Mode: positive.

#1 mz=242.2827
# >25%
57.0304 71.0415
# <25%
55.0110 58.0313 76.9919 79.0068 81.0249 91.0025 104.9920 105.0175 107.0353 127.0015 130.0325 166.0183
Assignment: The ion is C16H36N+. A better scan would help confirm this. Some main peaks are unassigned, so the spectrum may be mixed. Observed at 3.3 min.

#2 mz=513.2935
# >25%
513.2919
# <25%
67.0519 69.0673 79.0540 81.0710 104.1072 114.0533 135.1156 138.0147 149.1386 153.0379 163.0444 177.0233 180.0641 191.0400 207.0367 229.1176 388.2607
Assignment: Low-mass fragments fit 149.1386 C5H17N4O+, 104.1072 C5H14NO+, 81.0710 C6H9+. Observed at 3.4 min.

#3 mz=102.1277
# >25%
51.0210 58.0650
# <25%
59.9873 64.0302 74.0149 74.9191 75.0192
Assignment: C6H16N+; most likely C6H15N as [M+H]+. No structure assigned. A better scan would help confirm this. Observed at 3.4 min.
Ranked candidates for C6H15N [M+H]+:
  Triethylamine, CCN(CC)CC (0.35)
  N,N-dimethylbutylamine, CCCCN(C)C (0.11)
  hexylamine, CCCCCCN (0.06)
  not listed (0.48)

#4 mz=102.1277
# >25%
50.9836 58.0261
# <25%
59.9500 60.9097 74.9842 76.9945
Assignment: Ion formula probably C6H16N+. Some main peaks are unassigned, so the spectrum may be mixed. Observed at 3.4 min.

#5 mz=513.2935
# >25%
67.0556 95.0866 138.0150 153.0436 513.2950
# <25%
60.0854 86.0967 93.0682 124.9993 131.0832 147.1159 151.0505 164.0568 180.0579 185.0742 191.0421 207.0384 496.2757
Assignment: Low-mass fragments fit 95.0866 C7H11+, 86.0967 C5H12N+, 67.0556 C5H7+. Observed at 3.4 min.

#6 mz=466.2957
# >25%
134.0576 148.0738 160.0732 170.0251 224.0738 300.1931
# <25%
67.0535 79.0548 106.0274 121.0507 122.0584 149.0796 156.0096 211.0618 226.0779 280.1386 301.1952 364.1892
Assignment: Low-mass fragments fit 79.0548 C6H7+. Observed at 3.4 min.

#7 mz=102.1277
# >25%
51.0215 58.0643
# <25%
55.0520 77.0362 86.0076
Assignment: C6H16N+; most likely C6H15N as [M+H]+. No structure assigned. Observed at 3.4 min.

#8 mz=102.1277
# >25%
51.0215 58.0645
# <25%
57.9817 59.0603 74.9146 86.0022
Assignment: C6H16N+; most likely C6H15N as [M+H]+. No structure assigned. Observed at 3.4 min.

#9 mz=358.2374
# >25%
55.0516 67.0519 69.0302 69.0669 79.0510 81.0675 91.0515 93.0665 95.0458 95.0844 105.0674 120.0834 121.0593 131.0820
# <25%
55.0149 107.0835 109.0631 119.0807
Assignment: Not annotated. Observed at 3.4 min.

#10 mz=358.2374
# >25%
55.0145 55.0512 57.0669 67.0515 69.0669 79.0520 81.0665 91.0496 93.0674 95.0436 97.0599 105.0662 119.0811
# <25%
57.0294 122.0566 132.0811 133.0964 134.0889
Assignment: Low-mass fragments fit 132.0811 C9H10N+. Observed at 3.5 min.

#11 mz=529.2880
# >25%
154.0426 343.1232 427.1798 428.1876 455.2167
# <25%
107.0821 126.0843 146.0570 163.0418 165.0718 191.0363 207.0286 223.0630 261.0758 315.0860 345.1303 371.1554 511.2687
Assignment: Unknown. Observed at 3.5 min.

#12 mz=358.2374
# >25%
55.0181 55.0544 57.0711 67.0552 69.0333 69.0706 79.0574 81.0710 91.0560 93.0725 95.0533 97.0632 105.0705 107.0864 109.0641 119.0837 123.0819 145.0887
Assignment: Low-mass fragments fit 67.0552 C5H7+, 55.0544 C4H7+, 55.0181 C3H3O+. Observed at 3.5 min.

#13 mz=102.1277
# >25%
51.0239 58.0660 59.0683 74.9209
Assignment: The ion is C6H16N+. Observed at 3.5 min.

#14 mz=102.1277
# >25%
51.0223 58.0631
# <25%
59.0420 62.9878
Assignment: The ion is C6H16N+. A better scan would help confirm this. Some main peaks are unassigned, so the spectrum may be mixed. Observed at 3.5 min.

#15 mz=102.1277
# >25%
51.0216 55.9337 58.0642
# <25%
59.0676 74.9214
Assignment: C6H16N+; most likely C6H15N as [M+H]+. No structure assigned. Observed at 3.5 min.

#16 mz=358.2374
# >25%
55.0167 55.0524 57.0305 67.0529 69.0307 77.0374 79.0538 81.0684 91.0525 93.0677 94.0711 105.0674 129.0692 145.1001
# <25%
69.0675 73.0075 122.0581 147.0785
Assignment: Low-mass fragments fit 55.0167 C3H3O+. Observed at 3.5 min.

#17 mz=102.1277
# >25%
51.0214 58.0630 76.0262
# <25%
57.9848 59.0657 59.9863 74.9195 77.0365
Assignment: The ion is C6H16N+. A better scan would help confirm this. Some main peaks are unassigned, so the spectrum may be mixed. Observed at 3.5 min.

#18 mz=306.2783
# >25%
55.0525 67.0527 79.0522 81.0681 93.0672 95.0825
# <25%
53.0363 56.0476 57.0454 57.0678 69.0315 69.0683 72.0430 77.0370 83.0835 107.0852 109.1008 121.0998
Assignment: Ion formula probably C20H36NO+. A better scan would help confirm this. Some main peaks are unassigned, so the spectrum may be mixed. Observed at 3.5 min.

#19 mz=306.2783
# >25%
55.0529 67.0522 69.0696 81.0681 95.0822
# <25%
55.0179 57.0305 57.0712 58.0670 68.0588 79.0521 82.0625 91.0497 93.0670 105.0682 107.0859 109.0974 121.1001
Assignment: Low-mass fragments fit 107.0859 C8H11+, 69.0696 C5H9+, 55.0529 C4H7+. Observed at 3.5 min.

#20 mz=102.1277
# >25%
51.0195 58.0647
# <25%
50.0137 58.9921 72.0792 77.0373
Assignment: Likely Triethylamine, CCN(CC)CC (C6H15N, [M+H]+). A better scan would help confirm this. Observed at 3.5 min.
Ranked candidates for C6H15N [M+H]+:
  Triethylamine, CCN(CC)CC (0.72)
  not listed (0.28)

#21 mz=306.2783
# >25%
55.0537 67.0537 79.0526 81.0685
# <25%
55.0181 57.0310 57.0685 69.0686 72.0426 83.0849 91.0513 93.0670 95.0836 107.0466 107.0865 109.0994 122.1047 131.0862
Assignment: Ion formula probably C20H36NO+. Observed at 3.5 min.

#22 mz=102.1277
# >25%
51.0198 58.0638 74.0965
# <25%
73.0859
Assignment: Precursor loses C2H4 to 74.0965. Likely Triethylamine, CCN(CC)CC (C6H15N, [M+H]+). Observed at 3.5 min.
Ranked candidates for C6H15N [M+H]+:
  Triethylamine, CCN(CC)CC (0.74)
  not listed (0.26)

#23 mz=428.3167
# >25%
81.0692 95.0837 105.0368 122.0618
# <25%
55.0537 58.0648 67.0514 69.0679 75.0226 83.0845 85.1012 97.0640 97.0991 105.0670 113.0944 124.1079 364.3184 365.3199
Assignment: Low-mass fragments fit 85.1012 C6H13+, 58.0648 C3H8N+, 55.0537 C4H7+. Observed at 3.5 min.

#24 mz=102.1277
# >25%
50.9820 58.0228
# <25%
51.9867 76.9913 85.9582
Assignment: Ion formula probably C6H16N+. Some main peaks are unassigned, so the spectrum may be mixed. Observed at 3.6 min.

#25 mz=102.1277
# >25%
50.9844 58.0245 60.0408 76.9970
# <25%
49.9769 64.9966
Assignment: Ion formula probably C6H16N+. Some main peaks are unassigned, so the spectrum may be mixed. Observed at 3.6 min.

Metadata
Organism listed for the study: Marine sponges, algae and tunicates
Study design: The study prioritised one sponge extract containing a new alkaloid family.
Sample metadata: extract: n-BuOH partition of EtOH extract; method: UPLC-QTOF MS/MS, Agilent 6545; material: marine sponge n-BuOH extract
Title: Marine Specimens Lab
